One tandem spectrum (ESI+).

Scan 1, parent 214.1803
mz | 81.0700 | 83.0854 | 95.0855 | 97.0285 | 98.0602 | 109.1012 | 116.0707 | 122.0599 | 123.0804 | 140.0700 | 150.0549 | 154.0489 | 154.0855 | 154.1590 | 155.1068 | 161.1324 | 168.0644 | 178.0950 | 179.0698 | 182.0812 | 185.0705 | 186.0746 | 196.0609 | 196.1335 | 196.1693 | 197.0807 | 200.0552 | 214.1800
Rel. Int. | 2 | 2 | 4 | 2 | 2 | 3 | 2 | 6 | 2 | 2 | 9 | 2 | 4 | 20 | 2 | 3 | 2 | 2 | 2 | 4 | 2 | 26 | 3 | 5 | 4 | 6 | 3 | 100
Ion C12H24NO2+, likely [M+H]+ of C12H23NO2; structure open. tR 257 s.

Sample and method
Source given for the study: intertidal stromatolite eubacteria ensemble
MS platform: Q Exactive
Preparation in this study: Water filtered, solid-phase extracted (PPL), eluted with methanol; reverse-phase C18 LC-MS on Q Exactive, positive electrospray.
Material: pool water (dissolved organic matter)
Setting: stromatolite barrage pool
Site: S6
Method: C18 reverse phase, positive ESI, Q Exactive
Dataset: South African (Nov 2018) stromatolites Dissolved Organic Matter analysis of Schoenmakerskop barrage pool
